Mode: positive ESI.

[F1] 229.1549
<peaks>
96.0871 (5)
114.0601 (10)
114.0957 (3)
124.0769 (5) <C7H10NO+>
142.0500 (5) <C6H8NO3+>
142.0878 (75) <C7H12NO2+>
143.0883 (9)
181.0970 (3)
227.1401 (8)
229.1562 (100) <precursor>
</peaks>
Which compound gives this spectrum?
Tentatively Tmap, CC(C(=O)N1CCCC1C(=O)[O-])[N+](C)(C)C (C11H21N2O3, [M]+). Observed at 0.4 min.
Chance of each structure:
  Tmap, CC(C(=O)N1CCCC1C(=O)[O-])[N+](C)(C)C as [M]+ 64%
  C[N+](C)(C)CCC(=O)N1CCCC1C(=O)O as [M]+ (in silico) 3%
  other 33%

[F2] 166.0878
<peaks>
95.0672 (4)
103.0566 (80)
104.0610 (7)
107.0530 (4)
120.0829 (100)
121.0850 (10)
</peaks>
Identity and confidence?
Ranked ion formulas (unconfirmed): C6H16NO2S+ (67% of fragment height). Top candidate: [M+H]+ of C6H15NO2S. If C6H16NO2S+: fragments: 120.0829 C5H14NS+, 103.0566 C5H11S+. Neutral losses: CH2O2 to 120.0829. Observed at 1.0 min.

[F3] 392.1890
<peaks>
121.1022 (49) <C9H13+>
135.1189 (9)
141.0219 (11)
149.0212 (13)
163.1110 (9) <C11H15O+>
181.1228 (100) <C11H17O2+>
182.1140 (9)
199.1356 (10)
221.0509 (9)
230.1385 (11) <C11H20NO4+>
</peaks>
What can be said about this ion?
Best ion formula, uncertain: C17H30NO9+. Observed at 2.4 min.
Chance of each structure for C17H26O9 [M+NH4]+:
  COC(=O)C1C(C=C(C)COC2OC(C(=O)O)C(O)C(O)C2O)C1(C)C 15%
  other 85%

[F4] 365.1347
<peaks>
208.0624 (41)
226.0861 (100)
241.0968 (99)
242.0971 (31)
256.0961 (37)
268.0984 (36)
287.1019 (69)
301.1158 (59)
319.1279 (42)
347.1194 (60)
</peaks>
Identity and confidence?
Likely calcium adduct ion: CaC17H27NO3S+. Observed at 2.8 min.

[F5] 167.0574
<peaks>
96.0687 (12)
107.0547 (12)
115.0071 (24)
133.0159 (71)
134.0120 (15)
148.0794 (11)
151.0259 (100) <C5H3N4O2+>
152.0283 (53)
153.0177 (19)
167.0563 (48) <precursor>
</peaks>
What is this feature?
Best ion formula, uncertain: C6H7N4O2+. This scan alone may not settle the call. Observed at 3.1 min.
Chance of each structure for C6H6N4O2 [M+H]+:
  1-Methylxanthine, Cn1c(=O)[nH]c2nc[nH]c2c1=O 15%
  other 85%

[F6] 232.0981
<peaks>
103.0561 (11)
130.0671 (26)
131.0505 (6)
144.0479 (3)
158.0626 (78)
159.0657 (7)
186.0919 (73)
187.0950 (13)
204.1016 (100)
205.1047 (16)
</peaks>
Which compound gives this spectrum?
Neutral losses: CH2O2 to 186.0919, C5H7NO3 to 103.0561. Observed at 3.3 min.

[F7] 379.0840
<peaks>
107.0529 (49) <C4H11OS+>
133.0666 (100) <C6H13OS+>
134.0703 (16)
145.0660 (16) <C10H9O+>
159.0822 (11)
187.0059 (17) <C7H7O4S+>
235.1095 (11) <C17H15O+>
245.0922 (11)
263.1067 (19)
281.1093 (10)
</peaks>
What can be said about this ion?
Tentatively Enterolactone 3''-sulfate, O=C1OCC(Cc2cccc(OS(=O)(=O)O)c2)C1Cc1cccc(O)c1 or a related isomer (C18H18O7S, [M+H]+). Observed at 3.3 min.
Chance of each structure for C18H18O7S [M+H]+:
  Enterolactone 3'-sulfate, O=C1OCC(Cc2cccc(O)c2)C1Cc1cccc(OS(=O)(=O)O)c1 30%
  Enterolactone 3''-sulfate, O=C1OCC(Cc2cccc(OS(=O)(=O)O)c2)C1Cc1cccc(O)c1 22%
  other 48%

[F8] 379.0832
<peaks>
107.0523 (61) <C4H11OS+>
133.0670 (100) <C6H13OS+>
134.0697 (11)
145.0676 (15) <C7H13OS+>
187.0067 (22) <C7H7O4S+>
187.0759 (8) <C12H11O2+>
235.1086 (15)
245.0933 (11)
263.1081 (20) <C15H19O2S+>
281.1136 (15)
</peaks>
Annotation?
Tentatively Enterolactone 3''-sulfate, O=C1OCC(Cc2cccc(OS(=O)(=O)O)c2)C1Cc1cccc(O)c1 or a related isomer (C18H18O7S, [M+H]+). Observed at 3.3 min.
Chance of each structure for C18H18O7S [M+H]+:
  Enterolactone 3'-sulfate, O=C1OCC(Cc2cccc(O)c2)C1Cc1cccc(OS(=O)(=O)O)c1 30%
  Enterolactone 3''-sulfate, O=C1OCC(Cc2cccc(OS(=O)(=O)O)c2)C1Cc1cccc(O)c1 22%
  other 48%

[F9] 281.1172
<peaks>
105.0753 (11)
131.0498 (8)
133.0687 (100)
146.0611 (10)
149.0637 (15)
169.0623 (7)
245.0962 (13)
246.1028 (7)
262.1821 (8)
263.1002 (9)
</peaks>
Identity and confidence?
Best ion formula, uncertain: C18H17O3+. Some main peaks are unassigned, so the spectrum may be mixed. Observed at 3.7 min.

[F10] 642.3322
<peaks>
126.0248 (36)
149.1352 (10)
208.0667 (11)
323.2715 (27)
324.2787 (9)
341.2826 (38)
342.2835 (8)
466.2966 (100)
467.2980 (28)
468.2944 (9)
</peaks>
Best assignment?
Unassigned. Observed at 4.5 min.

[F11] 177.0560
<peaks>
121.0314 (45) <C4H9O2S+>
122.0443 (4)
149.0253 (100) <C5H9O3S+>
150.0327 (11)
</peaks>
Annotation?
Best ion formula, uncertain: C7H13O3S+. May be an in-source fragment. Observed at 4.9 min.

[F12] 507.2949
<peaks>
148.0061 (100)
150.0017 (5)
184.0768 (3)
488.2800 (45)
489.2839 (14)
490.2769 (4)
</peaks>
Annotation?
Ranked ion formulas (unconfirmed): C20H49N2O8P2+ (94% of fragment height). Observed at 4.9 min.

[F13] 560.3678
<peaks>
104.1086 (24) <C5H14NO+>
146.9847 (22) <C4H4O4P+>
184.0768 (27) <C12H10NO+>
355.3170 (19)
356.3183 (7)
501.2081 (11)
501.2940 (100) <C24H47NaO7P+>
502.2968 (32)
503.3121 (7) <C24H49NaO7P+>
560.3710 (9) <precursor>
</peaks>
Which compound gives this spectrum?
A weak lead: LPC 19:0, C27H56NO7P, [M+Na]+. Observed at 6.7 min.

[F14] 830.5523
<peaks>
146.9832 (4)
184.0742 (30)
647.4839 (100)
648.4876 (43)
649.4932 (10)
771.4787 (73) <C39H73NaO11P+>
772.4842 (32)
773.4868 (9)
830.5535 (58) <precursor>
</peaks>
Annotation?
Likely the lipid PC 34:1;O3 (C42H82NO11P, [M+Na]+). Observed at 6.8 min.

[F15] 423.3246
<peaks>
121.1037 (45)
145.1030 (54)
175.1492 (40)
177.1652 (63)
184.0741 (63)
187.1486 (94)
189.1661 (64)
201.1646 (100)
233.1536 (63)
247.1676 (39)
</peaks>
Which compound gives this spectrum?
Unknown. Observed at 6.9 min.

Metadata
Source given for the study: animalia
Acquired on: maXis
Preparation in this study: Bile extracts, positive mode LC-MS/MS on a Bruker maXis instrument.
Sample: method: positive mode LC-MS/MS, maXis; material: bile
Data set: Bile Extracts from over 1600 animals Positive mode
Tags: Bile Acids, Animals, Bile Salts
Accession: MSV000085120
